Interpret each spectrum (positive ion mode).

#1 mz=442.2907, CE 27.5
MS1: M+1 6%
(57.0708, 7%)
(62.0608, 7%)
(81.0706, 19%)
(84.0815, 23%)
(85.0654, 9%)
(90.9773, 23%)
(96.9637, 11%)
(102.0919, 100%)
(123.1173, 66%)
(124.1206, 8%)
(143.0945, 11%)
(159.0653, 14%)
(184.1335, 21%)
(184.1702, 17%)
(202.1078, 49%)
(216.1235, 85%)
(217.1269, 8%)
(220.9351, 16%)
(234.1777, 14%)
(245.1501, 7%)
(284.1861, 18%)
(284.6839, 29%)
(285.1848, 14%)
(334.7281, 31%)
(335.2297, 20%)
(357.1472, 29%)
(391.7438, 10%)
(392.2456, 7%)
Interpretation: By mass alone: 123.1173 C9H15+, 102.0919 C5H12NO+, 85.0654 C5H9O+, 84.0815 C5H10N+, 81.0706 C6H9+. Commonly read as 84.0815 (lysine or pipecolate immonium), though other structures fit. RT 2.8 min.

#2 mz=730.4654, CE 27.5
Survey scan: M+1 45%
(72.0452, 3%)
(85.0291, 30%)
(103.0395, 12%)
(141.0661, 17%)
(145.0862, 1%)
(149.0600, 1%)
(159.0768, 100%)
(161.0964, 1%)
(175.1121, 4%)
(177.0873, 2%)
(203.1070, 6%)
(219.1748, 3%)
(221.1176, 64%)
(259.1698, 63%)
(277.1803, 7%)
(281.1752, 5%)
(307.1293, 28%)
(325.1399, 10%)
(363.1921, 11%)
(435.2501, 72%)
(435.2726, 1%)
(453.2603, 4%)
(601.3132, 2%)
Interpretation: Likely formula C40H60N2O9 ([M+NH4]+, ion C40H64N3O9+). RT 2.9 min.
Peak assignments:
- m/z 85.0291 C4H5O2+
- m/z 103.0395 C4H7O3+
- m/z 141.0661 C6H9N2O2+
- m/z 159.0768 C6H11N2O3+
- m/z 203.1070 C13H15O2+
- m/z 221.1176 C13H17O3+
- m/z 259.1698 C17H23O2+
- m/z 277.1803 C17H25O3+
- m/z 281.1752 C16H25O4+
- m/z 307.1293 C15H19N2O5+
- m/z 325.1399 C15H21N2O6+
- m/z 363.1921 C19H27N2O5+
- m/z 435.2501 C23H35N2O6+

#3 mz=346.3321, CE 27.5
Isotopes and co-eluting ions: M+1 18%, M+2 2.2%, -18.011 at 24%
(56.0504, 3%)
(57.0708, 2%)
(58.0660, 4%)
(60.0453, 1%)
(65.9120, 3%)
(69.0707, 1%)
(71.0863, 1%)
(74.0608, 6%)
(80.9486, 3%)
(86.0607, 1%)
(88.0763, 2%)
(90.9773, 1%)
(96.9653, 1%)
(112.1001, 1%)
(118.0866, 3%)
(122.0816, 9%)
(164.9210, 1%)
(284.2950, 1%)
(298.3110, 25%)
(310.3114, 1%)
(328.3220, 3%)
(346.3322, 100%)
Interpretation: Tentatively N,N-bis(2-hydroxyethyl)hexadecan-1-amine oxide, CCCCCCCCCCCCCCCC[N+]([O-])(CCO)CCO or a related isomer (C20H43NO3, [M+H]+). RT 3.0 min.
Structure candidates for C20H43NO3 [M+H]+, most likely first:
- N,N-bis(2-hydroxyethyl)hexadecan-1-amine oxide, CCCCCCCCCCCCCCCC[N+]([O-])(CCO)CCO, p=0.59
- none of these, p=0.41
Peak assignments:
- m/z 56.0504 C3H6N+
- m/z 57.0708 C4H9+
- m/z 58.0660 C3H8N+
- m/z 71.0863 C5H11+
- m/z 74.0608 C3H8NO+
- m/z 86.0607 C4H8NO+
- m/z 88.0763 C4H10NO+
- m/z 118.0866 C5H12NO2+
- m/z 122.0816 C4H12NO3+
- m/z 298.3110 C19H40NO+ loss of CH4O2
- m/z 328.3220 C20H42NO2+ loss of H2O
- m/z 346.3322 C20H44NO3+ (precursor)

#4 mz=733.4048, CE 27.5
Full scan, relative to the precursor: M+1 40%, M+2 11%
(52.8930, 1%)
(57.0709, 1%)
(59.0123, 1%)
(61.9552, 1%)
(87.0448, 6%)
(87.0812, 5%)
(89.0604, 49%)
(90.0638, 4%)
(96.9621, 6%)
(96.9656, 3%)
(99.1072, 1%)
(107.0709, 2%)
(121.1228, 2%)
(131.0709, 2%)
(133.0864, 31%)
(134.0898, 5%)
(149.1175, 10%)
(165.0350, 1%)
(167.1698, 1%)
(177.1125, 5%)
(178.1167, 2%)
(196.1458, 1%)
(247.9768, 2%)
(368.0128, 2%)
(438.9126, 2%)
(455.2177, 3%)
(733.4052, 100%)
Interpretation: By mass alone: 149.1175 C7H17O3+, 133.0864 C6H13O3+, 89.0604 C4H9O2+, 87.0812 C5H11O+, 87.0448 C4H7O2+. Commonly read as 133.0864 (polyethylene glycol unit), 89.0604 (polyethylene glycol unit), though other structures fit. RT 2.4 min.

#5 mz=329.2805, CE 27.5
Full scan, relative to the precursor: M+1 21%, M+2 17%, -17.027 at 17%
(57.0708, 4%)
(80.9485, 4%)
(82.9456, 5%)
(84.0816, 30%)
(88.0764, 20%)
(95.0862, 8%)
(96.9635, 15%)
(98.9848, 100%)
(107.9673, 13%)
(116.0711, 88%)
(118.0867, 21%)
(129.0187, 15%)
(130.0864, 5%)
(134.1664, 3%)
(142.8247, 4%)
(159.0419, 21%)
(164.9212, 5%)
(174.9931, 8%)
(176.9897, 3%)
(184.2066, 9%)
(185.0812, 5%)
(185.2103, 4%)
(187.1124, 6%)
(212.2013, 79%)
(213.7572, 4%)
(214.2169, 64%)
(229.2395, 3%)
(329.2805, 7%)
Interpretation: By mass alone: 129.0187 C5H5O4+, 118.0867 C5H12NO2+, 116.0711 C5H10NO2+, 95.0862 C7H11+, 88.0764 C4H10NO+, 84.0816 C5H10N+. Commonly read as 84.0816 (lysine or pipecolate immonium), though other structures fit. RT 2.6 min.

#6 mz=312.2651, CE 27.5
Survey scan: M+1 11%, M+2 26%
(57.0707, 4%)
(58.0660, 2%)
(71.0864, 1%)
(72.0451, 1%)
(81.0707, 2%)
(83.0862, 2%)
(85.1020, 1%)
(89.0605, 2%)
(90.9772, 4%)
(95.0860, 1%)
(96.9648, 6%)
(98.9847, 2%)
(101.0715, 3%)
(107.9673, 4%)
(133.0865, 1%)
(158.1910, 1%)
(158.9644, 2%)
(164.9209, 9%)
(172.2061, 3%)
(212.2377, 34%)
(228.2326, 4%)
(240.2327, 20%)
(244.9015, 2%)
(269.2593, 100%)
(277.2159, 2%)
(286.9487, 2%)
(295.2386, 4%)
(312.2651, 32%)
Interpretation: Tentative composition C17H34N3O2+. RT 2.8 min.
Peak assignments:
- m/z 57.0707 C4H9+
- m/z 212.2377 C14H30N+ loss of C3H4N2O2
- m/z 228.2326 C14H30NO+ loss of C3H4N2O
- m/z 240.2327 C15H30NO+ loss of C2H4N2O
- m/z 269.2593 C16H33N2O+ loss of HNCO
- m/z 312.2651 C17H34N3O2+ (precursor)

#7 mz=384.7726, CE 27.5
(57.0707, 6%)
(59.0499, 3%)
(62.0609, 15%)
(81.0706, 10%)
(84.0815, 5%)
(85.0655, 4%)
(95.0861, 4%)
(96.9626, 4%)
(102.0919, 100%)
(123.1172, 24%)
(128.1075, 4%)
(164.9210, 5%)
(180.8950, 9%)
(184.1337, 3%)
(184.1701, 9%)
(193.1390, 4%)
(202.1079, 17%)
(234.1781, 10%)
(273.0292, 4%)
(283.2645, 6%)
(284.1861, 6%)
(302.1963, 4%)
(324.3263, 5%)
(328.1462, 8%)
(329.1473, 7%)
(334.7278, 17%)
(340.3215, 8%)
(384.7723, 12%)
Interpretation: By mass alone: 123.1172 C9H15+, 102.0919 C5H12NO+, 81.0706 C6H9+. The spectrum may be mixed. RT 3.4 min.

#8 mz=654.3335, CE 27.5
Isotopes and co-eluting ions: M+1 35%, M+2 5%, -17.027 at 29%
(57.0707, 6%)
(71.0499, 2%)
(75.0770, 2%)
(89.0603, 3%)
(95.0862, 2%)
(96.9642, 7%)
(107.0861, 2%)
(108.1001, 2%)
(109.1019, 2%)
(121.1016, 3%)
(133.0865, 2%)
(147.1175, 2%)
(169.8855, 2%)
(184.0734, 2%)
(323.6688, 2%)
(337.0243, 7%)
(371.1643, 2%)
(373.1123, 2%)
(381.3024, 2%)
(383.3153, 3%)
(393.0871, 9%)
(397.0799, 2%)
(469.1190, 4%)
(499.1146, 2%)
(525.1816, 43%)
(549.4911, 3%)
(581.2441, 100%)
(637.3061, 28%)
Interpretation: Tentative composition C33H54NO8P2+. RT 2.9 min.
Structure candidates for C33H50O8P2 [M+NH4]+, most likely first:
- CC(C)(C)c1ccc(OP2(=O)OCC3(CO2)COP(=O)(Oc2ccc(C(C)(C)C)cc2C(C)(C)C)OC3)c(C(C)(C)C)c1, p=0.28
- none of these, p=0.72
Peak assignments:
- m/z 57.0707 C4H9+
- m/z 337.0243 C11H15O8P2+
- m/z 393.0871 C15H23O8P2+
- m/z 469.1190 C21H27O8P2+ loss of C12H27N
- m/z 525.1816 C25H35O8P2+ loss of C8H19N
- m/z 581.2441 C29H43O8P2+ loss of C4H11N
- m/z 637.3061 C33H51O8P2+ loss of NH3

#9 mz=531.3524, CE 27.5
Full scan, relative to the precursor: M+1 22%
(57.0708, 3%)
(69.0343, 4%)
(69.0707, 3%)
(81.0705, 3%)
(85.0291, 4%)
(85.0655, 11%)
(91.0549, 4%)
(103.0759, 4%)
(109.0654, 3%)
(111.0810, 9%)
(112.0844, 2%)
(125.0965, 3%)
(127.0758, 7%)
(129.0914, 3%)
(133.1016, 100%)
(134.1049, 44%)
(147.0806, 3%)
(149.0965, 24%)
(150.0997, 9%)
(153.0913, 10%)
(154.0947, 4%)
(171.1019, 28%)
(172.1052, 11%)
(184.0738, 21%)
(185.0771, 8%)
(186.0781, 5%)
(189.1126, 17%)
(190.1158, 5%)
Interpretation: Likely formula C31H44O6 ([M+NH4]+, ion C31H48NO6+). Class: Benzene and substituted derivatives. What was isolated is the M+1 isotope of that ion. RT 3.1 min.

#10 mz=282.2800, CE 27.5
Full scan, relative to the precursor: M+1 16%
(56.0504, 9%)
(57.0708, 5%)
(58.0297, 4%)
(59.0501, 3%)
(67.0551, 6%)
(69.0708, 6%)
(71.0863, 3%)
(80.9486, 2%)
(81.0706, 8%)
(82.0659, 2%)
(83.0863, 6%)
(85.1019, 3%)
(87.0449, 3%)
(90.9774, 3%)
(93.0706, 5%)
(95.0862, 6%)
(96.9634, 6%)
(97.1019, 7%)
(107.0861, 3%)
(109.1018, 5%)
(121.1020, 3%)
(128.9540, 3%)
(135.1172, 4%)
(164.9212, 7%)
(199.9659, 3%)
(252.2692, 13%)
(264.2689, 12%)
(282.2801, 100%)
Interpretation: Tentatively 3-aminooctadec-4-ene-1,2-diol, CCCCCCCCCCCCCC=CC(N)C(O)CO or a related isomer (C18H37NO2, [M+H-H2O]+). RT 2.5 min.
Peak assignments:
- m/z 56.0504 C3H6N+
- m/z 57.0708 C4H9+
- m/z 58.0297 C2H4NO+
- m/z 59.0501 C3H7O+
- m/z 67.0551 C5H7+
- m/z 69.0708 C5H9+
- m/z 71.0863 C5H11+
- m/z 81.0706 C6H9+
- m/z 82.0659 C5H8N+
- m/z 83.0863 C6H11+ loss of C12H25NO
- m/z 85.1019 C6H13+ loss of C12H23NO
- m/z 93.0706 C7H9+ loss of C11H27NO
- m/z 95.0862 C7H11+ loss of C11H25NO
- m/z 97.1019 C7H13+ loss of C11H23NO
- m/z 107.0861 C8H11+ loss of C10H25NO
- m/z 109.1018 C8H13+ loss of C10H23NO
- m/z 121.1020 C9H13+ loss of C9H23NO
- m/z 135.1172 C10H15+ loss of C8H21NO
- m/z 252.2692 C17H34N+ loss of CH2O
- m/z 264.2689 C18H34N+ loss of H2O
- m/z 282.2801 C18H36NO+ (precursor)

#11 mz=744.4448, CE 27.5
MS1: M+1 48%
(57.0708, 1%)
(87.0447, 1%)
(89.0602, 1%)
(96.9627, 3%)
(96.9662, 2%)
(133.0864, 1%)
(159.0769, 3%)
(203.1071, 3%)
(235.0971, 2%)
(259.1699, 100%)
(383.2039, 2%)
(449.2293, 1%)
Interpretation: Candidate ion formulas, none certain: C40H62N3O10+ (score 0.35, explains 83%). RT 2.8 min.

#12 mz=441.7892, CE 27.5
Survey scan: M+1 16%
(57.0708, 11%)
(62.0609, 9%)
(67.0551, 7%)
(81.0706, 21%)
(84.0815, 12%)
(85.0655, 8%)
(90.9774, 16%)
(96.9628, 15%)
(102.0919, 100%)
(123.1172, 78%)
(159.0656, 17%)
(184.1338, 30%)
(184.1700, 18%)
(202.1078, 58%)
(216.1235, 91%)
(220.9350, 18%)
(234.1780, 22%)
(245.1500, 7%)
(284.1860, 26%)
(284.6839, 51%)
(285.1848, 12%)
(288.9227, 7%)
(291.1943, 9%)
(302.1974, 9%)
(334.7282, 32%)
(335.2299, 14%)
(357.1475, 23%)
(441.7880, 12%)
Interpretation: By mass alone: 159.0656 C7H11O4+, 123.1172 C9H15+, 102.0919 C5H12NO+, 85.0655 C5H9O+, 84.0815 C5H10N+, 81.0706 C6H9+. RT 2.8 min.

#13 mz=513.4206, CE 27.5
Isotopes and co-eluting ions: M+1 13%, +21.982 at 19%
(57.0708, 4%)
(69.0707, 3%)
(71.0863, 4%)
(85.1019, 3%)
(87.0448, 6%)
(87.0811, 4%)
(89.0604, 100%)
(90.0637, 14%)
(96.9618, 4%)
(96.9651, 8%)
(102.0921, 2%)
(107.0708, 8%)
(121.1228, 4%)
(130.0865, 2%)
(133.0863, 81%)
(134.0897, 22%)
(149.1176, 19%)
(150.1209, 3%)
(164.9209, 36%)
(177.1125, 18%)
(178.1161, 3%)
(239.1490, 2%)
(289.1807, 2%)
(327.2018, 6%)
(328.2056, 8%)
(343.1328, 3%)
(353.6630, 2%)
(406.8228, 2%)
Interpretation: Likely formula C26H54O8 ([M+NH4]+, ion C26H58NO8+). Class: Organooxygen compounds. What was isolated is the M+1 isotope of that ion. RT 2.7 min.

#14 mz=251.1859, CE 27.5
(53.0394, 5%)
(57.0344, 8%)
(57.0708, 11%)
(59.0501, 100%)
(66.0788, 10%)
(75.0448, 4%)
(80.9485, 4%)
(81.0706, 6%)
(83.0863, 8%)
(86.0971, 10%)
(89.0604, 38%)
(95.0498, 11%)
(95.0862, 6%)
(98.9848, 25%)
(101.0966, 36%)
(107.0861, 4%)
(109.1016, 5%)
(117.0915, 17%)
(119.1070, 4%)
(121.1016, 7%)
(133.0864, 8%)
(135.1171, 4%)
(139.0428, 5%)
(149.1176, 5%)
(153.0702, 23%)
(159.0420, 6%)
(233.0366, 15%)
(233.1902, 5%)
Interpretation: By mass alone: 149.1176 C7H17O3+, 133.0864 C6H13O3+, 117.0915 C6H13O2+, 101.0966 C6H13O+, 89.0604 C4H9O2+, 86.0971 C5H12N+. Commonly read as 89.0604 (polyethylene glycol unit), though other structures fit. The spectrum may be mixed. RT 3.0 min.

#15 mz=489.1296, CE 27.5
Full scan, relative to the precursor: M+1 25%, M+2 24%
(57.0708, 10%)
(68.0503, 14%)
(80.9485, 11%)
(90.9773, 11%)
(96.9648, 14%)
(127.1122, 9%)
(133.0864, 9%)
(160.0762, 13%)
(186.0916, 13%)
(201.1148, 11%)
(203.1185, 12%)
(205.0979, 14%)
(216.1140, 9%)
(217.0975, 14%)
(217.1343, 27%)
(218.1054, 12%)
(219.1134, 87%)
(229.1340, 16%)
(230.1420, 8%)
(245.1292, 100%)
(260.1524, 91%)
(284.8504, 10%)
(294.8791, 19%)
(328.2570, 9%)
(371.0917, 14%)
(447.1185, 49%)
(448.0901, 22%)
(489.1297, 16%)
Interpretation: [M+H]+ of C21H21ClN6O6, probably C=CCN(CC=C)c1cc(NC(C)=O)c(N=Nc2c(Cl)cc([N+](=O)[O-])cc2[N+](=O)[O-])cc1OC. RT 2.7 min.
Structure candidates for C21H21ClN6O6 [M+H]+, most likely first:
- C=CCN(CC=C)c1cc(NC(C)=O)c(N=Nc2c(Cl)cc([N+](=O)[O-])cc2[N+](=O)[O-])cc1OC, p=0.71
- none of these, p=0.29
Peak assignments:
- m/z 57.0708 C4H9+
- m/z 68.0503 C4H6N+
- m/z 127.1122 C8H15O+
- m/z 160.0762 C10H10NO+
- m/z 186.0916 C12H12NO+
- m/z 201.1148 C11H13N4+
- m/z 203.1185 C12H15N2O+
- m/z 216.1140 C12H14N3O+
- m/z 217.1343 C13H17N2O+
- m/z 229.1340 C14H17N2O+
- m/z 371.0917 C18H16ClN4O3+ loss of C3H6N2O3
- m/z 447.1185 C19H20ClN6O5+ loss of C2H2O
- m/z 448.0901 C18H17ClN6O6+•
- m/z 489.1297 C21H22ClN6O6+ (precursor)

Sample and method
Species: Homo sapiens
MS platform: Thermo Q Exactive Orbitrap
Study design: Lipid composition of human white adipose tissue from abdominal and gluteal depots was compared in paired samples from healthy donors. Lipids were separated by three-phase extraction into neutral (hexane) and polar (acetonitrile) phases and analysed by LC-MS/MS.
Extract: acetonitrile phase (polar lipids)
Clinical group: healthy
Material: adipose tissue
Run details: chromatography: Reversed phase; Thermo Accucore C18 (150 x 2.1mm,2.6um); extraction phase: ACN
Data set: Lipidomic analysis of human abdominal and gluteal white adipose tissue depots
